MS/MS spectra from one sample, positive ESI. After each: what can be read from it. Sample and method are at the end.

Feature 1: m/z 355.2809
81.070:10[C6H9+] 83.086:7[C6H11+] 93.070:4[C7H9+] 95.085:12[C7H11+] 97.101:6[C7H13+] 107.085:4[C8H11+] 109.101:7[C8H13+] 121.101:5[C9H13+] 133.101:4[C10H13+] 135.117:4[C10H15+] 273.258:4 291.267:4 296.295:8 355.282:100[C19H40NaO4+ precursor]
Identity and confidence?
Ion C19H40NaO4+, likely [M+Na]+ of C19H40O4; structure open. This ion alone may not settle the call. Retention time: 407 s.

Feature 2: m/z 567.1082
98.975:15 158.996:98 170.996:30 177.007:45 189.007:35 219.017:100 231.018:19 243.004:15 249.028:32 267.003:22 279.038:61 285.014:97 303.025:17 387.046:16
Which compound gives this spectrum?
Mass differences fit C6H12O6 to 387.046, C12H20O10 to 243.004. No confident formula. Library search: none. Retention time: 22 s.

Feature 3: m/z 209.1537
93.070:29[C7H9+ (C6H12O2 lost)] 99.044:36[C5H7O2+ (C8H14 lost)] 107.086:36[C8H11+ (C5H10O2 lost)] 109.065:38[C7H9O+ (C6H12O lost)] 123.080:76[C8H11O+ (C5H10O lost)] 133.101:38[C10H13+ (C3H8O2 lost)] 135.080:28 149.060:25 149.096:41[C10H13O+ (C3H8O lost)] 151.075:26[C9H11O2+ (C4H10 lost)] 151.112:100[C10H15O+ (C3H6O lost)] 177.054:41 191.107:24 209.153:39[C13H21O2+ precursor]
Identity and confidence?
Ion C13H21O2+, likely [M+H]+ of C13H20O2; structure open. Retention time: 103 s.

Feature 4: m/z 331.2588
81.070:7[C6H9+] 95.085:6[C7H11+] 102.055:6[C4H8NO2+] 117.091:9[C6H13O2+] 137.060:9[C8H9O2+ (C9H26N2O2 lost)] 137.132:29[C10H17+ (C7H18N2O4 lost)] 151.075:7[C9H11O2+ (C8H24N2O2 lost)] 154.159:13[C10H20N+ (C7H15NO4 lost)] 180.138:15[C11H18NO+ (C6H17NO3 lost)] 197.164:49[C11H21N2O+ (C6H14O3 lost)] 198.149:11[C11H20NO2+ (C6H15NO2 lost)] 215.175:5[C11H23N2O2+ (C6H12O2 lost)] 238.179:9[C14H24NO2+ (C3H11NO2 lost)] 331.259:100[C17H35N2O4+ precursor]
What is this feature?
Ion C17H35N2O4+, likely [M+H]+ of C17H34N2O4; structure open. Retention time: 175 s.

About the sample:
Study organism: Homo sapiens
Acquired on: Q Exactive
Material: surface swab
Extract: ethanol
Setting: house
Dataset: Homechem LCMS data
Keywords: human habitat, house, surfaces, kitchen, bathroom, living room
